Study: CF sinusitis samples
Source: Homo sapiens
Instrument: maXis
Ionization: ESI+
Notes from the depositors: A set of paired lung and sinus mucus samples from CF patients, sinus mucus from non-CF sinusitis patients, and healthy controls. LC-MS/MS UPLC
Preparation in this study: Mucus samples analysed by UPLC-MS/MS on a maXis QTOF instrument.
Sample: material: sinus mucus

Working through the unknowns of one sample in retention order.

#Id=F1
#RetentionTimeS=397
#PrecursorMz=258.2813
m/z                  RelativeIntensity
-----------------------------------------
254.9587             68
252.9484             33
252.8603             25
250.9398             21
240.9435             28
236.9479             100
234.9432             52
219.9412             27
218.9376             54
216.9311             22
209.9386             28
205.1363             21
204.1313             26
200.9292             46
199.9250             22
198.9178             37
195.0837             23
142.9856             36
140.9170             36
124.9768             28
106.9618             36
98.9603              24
Best ion formula, uncertain: C16H36NO+. Much of the strong signal is not assigned to this ion.

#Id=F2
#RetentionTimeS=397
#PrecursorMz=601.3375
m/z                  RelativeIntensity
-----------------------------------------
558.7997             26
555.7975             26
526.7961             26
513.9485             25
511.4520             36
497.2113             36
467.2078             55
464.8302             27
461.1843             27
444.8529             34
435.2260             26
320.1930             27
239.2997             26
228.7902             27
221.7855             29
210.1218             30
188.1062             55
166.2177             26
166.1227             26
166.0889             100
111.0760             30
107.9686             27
Best ion formula, uncertain: C27H54O12P+. A better scan would help confirm this. Much of the strong signal is not assigned to this ion.

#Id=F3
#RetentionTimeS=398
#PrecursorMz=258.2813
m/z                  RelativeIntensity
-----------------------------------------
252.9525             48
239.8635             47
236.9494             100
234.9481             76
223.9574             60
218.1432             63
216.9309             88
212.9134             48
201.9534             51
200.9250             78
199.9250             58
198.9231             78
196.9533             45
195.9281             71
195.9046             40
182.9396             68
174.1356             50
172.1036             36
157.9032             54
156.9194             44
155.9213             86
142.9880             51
Best ion formula, uncertain: C16H36NO+. Much of the strong signal is not assigned to this ion.

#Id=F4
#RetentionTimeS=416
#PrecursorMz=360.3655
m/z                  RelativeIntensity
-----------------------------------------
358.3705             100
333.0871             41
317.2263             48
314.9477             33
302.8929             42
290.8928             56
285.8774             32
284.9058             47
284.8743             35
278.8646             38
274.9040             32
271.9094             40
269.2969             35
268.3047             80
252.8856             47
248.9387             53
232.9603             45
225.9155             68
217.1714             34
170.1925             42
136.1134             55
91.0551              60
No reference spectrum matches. No confident formula.

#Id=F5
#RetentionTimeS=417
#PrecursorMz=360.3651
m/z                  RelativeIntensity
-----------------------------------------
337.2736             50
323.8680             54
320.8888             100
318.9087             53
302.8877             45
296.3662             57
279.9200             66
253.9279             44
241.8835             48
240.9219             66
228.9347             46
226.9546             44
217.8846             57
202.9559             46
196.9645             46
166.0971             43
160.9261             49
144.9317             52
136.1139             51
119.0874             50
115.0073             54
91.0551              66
Best ion formula, uncertain: C25H46N+. Much of the strong signal is not assigned to this ion.

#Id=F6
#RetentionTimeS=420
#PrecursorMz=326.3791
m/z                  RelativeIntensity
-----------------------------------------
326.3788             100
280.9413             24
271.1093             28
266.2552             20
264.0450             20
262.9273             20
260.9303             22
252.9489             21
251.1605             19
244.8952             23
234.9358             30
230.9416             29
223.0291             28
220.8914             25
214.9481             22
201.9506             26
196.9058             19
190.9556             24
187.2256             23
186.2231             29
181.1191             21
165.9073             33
Best ion formula, uncertain: C22H48N+. A better scan would help confirm this. Much of the strong signal is not assigned to this ion.

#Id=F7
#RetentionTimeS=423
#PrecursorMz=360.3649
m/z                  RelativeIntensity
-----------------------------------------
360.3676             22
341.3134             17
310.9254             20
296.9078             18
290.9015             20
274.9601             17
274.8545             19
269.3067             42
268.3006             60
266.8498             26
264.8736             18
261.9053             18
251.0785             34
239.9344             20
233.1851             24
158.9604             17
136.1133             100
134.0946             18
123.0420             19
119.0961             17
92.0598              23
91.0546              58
Composition C25H46N+; not identified further. Much of the strong signal is not assigned to this ion.

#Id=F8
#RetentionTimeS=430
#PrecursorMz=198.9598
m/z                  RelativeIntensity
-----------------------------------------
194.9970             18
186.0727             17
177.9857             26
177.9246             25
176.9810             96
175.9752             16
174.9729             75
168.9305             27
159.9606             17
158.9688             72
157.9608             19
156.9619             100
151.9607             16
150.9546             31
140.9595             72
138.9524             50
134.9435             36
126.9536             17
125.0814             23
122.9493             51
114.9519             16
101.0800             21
Reads as inorganic or metal-containing ion.

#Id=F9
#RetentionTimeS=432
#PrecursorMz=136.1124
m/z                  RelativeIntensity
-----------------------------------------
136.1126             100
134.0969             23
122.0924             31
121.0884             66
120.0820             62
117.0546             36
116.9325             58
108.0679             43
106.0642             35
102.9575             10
Composition C9H14N+; not identified further. A better scan would help confirm this.

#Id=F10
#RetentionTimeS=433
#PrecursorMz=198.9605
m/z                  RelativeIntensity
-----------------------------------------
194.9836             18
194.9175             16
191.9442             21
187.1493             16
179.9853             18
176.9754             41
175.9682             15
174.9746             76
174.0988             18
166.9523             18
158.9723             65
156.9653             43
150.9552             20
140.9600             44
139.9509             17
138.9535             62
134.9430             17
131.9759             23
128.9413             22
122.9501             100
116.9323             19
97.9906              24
Reads as inorganic or metal-containing ion.

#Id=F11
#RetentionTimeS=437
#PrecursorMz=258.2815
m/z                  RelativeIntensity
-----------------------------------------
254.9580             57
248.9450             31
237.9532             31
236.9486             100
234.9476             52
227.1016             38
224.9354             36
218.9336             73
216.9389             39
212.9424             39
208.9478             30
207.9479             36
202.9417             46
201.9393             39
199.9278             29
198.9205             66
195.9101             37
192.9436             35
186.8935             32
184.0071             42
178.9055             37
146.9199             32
Best ion formula, uncertain: C16H36NO+. Much of the strong signal is not assigned to this ion.

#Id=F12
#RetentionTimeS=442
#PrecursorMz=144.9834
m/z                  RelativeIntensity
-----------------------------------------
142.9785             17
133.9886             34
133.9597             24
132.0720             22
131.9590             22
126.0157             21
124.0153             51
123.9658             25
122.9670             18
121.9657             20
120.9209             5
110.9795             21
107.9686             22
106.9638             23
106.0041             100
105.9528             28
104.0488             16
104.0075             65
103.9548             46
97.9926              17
Best ion formula, uncertain: C5H2N2NaS+. This spectrum alone may not be enough to confirm it. Much of the strong signal is not assigned to this ion.

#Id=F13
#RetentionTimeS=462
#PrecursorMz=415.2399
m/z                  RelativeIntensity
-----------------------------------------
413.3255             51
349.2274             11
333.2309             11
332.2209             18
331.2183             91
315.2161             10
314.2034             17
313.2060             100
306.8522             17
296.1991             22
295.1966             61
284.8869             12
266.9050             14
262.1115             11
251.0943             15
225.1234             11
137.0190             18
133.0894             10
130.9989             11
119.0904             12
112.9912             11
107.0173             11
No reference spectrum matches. No confident formula.

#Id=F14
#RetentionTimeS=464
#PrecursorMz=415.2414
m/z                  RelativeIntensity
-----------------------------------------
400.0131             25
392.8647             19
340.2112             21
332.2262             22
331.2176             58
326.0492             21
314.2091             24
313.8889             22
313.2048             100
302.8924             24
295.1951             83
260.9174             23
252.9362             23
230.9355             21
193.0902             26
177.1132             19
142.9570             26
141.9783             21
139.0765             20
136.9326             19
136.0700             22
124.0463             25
Best ion formula, uncertain: C27H31N2O2+. Much of the strong signal is not assigned to this ion.

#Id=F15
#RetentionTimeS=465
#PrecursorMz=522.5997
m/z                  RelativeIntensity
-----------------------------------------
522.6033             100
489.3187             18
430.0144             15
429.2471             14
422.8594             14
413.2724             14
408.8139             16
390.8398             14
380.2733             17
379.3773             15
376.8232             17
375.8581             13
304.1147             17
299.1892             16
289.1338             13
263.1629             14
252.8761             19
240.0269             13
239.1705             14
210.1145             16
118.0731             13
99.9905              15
Best ion formula, uncertain: C36H76N+. A better scan would help confirm this. Much of the strong signal is not assigned to this ion.

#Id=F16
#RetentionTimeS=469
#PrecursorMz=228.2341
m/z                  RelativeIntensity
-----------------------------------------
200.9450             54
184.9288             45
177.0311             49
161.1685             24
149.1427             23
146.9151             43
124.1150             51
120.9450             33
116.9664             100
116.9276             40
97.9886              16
Best ion formula, uncertain: C14H30NO+. Much of the strong signal is not assigned to this ion.

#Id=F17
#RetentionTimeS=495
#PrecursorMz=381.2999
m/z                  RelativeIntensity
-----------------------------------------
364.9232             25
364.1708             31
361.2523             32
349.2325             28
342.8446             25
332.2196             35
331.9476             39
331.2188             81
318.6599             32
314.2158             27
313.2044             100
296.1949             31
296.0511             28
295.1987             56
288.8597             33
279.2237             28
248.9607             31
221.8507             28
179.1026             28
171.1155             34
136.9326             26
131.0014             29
Best ion formula, uncertain: C21H42NaO4+. Another ion of the same compound would help confirm this. Much of the strong signal is not assigned to this ion.

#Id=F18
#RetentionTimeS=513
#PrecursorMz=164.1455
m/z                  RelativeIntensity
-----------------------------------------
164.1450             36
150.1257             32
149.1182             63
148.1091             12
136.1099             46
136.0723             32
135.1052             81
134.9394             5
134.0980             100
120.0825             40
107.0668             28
Best ion formula, uncertain: C11H18N+. A better scan would help confirm this. Much of the strong signal is not assigned to this ion.

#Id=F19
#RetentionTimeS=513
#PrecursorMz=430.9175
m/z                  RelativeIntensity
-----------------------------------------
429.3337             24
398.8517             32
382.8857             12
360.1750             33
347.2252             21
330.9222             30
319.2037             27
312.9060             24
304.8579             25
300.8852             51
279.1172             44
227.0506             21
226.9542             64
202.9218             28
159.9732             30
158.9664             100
Reads as inorganic or metal-containing ion.

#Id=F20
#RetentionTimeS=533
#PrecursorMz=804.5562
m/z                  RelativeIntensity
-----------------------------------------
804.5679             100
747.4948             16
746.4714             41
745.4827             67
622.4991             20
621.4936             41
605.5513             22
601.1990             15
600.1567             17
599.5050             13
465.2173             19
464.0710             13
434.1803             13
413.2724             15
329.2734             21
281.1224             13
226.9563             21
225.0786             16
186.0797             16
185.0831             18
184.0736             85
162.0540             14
Best ion formula, uncertain: C44H80NNaO8P+.
Peak assignments: 162.0540 = C7H9NNaO2+ | 225.0786 = C14H11NO2+• | 281.1224 = C21H15N+• | 329.2734 = C22H35NO+• | 413.2724 = C26H37O4+ | 621.4936 = C41H65O4+ loss of C3H15NNaO4P | 745.4827 = C41H71NaO8P+ loss of C3H9N | 747.4948 = C41H73NaO8P+ loss of C3H7N

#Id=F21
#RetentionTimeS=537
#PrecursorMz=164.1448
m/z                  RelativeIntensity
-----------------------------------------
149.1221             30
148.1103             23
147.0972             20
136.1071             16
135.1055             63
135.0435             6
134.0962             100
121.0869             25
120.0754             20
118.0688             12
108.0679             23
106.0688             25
Composition C11H18N+; not identified further. A better scan would help confirm this. Much of the strong signal is not assigned to this ion.

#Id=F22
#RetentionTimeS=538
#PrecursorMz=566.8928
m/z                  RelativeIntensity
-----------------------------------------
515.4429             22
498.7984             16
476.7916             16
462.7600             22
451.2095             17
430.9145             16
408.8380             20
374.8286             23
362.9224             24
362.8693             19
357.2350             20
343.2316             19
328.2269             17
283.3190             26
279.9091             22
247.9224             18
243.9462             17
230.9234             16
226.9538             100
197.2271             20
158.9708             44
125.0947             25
Reads as inorganic or metal-containing ion.
